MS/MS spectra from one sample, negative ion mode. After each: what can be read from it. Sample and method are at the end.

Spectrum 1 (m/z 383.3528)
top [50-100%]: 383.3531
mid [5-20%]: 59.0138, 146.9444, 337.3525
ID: The ion is C24H47O3-. A better scan would help confirm this. The spectrum may be mixed. Observed at 7.5 min. Energy setting: 30.

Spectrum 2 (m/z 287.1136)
top [50-100%]: 59.0138 [C2H3O2-]
high [20-50%]: 287.1149 [C13H19O7- precursor]
mid [5-20%]: 87.0091 [C3H3O3-], 203.9734, 227.9748
low [0-5%]: 269.1767
ID: Ion formula probably C13H19O7-. The spectrum may be mixed. Observed at 7.5 min. Energy setting: 30.

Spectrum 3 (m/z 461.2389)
top [50-100%]: 59.0138 [C2H3O2-]
high [20-50%]: 87.0090 [C3H3O3-], 97.0656 [C6H9O-], 113.0611 [C6H9O2-]
mid [5-20%]: 57.0347 [C3H5O-], 73.0292 [C3H5O2-], 99.0454 [C5H7O2-]
ID: Ion formula probably C22H37O10-. The spectrum may be mixed. Observed at 7.5 min. Energy setting: 30.

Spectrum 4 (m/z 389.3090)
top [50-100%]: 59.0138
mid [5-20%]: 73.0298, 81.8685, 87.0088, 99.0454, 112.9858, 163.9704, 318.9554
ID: Tentative formulas, best first: C22H45O3S- 0.49. The spectrum may be mixed. Observed at 7.5 min. Energy setting: 30.

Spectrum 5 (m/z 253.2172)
top [50-100%]: 209.1555 [C13H21O2- loss of C3H8], 253.2176 [C16H29O2- precursor]
mid [5-20%]: 151.0788, 157.9485, 163.8358, 171.1040
ID: Likely formula C16H30O2 ([M-H]-, ion C16H29O2-). The spectrum may be mixed. Observed at 7.5 min. Energy setting: 30.

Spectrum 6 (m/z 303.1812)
top [50-100%]: 59.0138 [C2H3O2-]
high [20-50%]: 73.0295 [C3H5O2-], 87.0089 [C3H3O3-]
mid [5-20%]: 100.9684
ID: Ion formula probably C15H27O6-. The spectrum may be mixed. Observed at 7.5 min. Energy setting: 30.

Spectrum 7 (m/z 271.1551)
top [50-100%]: 59.0139 [C2H3O2-], 87.0090 [C3H3O3-], 109.1142, 271.1536 [C14H23O5- precursor]
high [20-50%]: 121.9573, 227.1309
ID: Ion formula probably C14H23O5-. The spectrum may be mixed. Observed at 7.6 min. Energy setting: 30.

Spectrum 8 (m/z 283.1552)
top [50-100%]: 57.0345 [C3H5O-], 59.0138 [C2H3O2-], 83.0498 [C5H7O-], 97.0662 [C6H9O-], 239.1638, 239.2006, 283.1566 [C15H23O5- precursor]
ID: The ion is C15H23O5-. The spectrum may be mixed. Observed at 7.6 min. Energy setting: 30.

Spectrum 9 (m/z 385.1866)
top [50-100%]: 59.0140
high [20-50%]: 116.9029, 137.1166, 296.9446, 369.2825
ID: The ion is C19H29O8-. A better scan would help confirm this. Some main peaks are unassigned, so the spectrum may be mixed. The spectrum may be mixed. Observed at 7.6 min. Energy setting: 30.

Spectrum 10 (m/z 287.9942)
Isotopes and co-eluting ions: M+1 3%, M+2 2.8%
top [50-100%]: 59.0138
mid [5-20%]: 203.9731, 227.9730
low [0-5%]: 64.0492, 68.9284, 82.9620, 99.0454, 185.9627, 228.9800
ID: Losses from the precursor: C2H4O2 to 227.9730. Tentative formulas, best first: C8H8N3O5P2- 0.71. Top candidate: [M-H]- of C8H9N3O5P2. Assuming C8H8N3O5P2-: peaks explained: 227.9730 C6H4N3O3P2-, 203.9731 C4H4N3O3P2-, 59.0138 C2H3O2-. Observed at 7.6 min. Energy setting: 30.

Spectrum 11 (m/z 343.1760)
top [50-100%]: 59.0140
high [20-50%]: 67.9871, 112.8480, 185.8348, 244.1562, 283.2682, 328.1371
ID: Ion formula probably C17H27O7-. Some main peaks are unassigned, so the spectrum may be mixed. The spectrum may be mixed. Observed at 7.6 min. Energy setting: 30.

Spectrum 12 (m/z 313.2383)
top [50-100%]: 59.0139 [C2H3O2-], 313.2374 [C18H33O4- precursor]
high [20-50%]: 87.0089 [C3H3O3-], 91.0223, 255.1958 [C15H27O3- loss of C3H6O]
mid [5-20%]: 293.7808, 298.7442
ID: Ion formula probably C18H33O4-. The spectrum may be mixed. Observed at 7.6 min. Energy setting: 30.

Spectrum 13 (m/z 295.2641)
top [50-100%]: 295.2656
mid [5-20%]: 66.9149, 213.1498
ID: The ion is C19H35O2-. A better scan would help confirm this. The spectrum may be mixed. Observed at 7.6 min. Energy setting: 30.

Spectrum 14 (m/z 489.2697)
top [50-100%]: 59.0138 [C2H3O2-], 87.0087 [C3H3O3-]
high [20-50%]: 77.9459, 97.0664 [C6H9O-], 127.0391 [C6H7O3-], 232.0120, 341.3815
ID: Ion formula probably C24H41O10-. A better scan would help confirm this. The spectrum may be mixed. Observed at 7.6 min. Energy setting: 30.

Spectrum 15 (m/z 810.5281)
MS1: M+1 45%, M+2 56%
top [50-100%]: 301.2173 [C20H29O2-], 303.2329 [C20H31O2-]
mid [5-20%]: 168.0432 [C4H11NO4P-], 224.0701 [C7H15NO5P-], 257.2268 [C19H29-], 259.2425 [C19H31-], 302.2220, 304.2347
low [0-5%]: 203.1816, 205.1962, 242.9292, 253.2196, 257.2552, 258.2301, 301.1729, 301.1826, 301.2614, 303.1954, 303.8846, 307.1216, 526.2927 [C27H45NO7P-], 528.3121, 547.4720
ID: Ion formula probably C44H77NO10P-. Observed at 7.6 min. Energy setting: 30.

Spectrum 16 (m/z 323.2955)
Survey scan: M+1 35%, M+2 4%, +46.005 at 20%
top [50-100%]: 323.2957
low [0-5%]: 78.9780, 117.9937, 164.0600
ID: Ion formula probably C21H39O2-. A better scan would help confirm this. Observed at 7.6 min. Energy setting: 30.

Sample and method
MS platform: Thermo Orbitrap ID-X Tribrid
Study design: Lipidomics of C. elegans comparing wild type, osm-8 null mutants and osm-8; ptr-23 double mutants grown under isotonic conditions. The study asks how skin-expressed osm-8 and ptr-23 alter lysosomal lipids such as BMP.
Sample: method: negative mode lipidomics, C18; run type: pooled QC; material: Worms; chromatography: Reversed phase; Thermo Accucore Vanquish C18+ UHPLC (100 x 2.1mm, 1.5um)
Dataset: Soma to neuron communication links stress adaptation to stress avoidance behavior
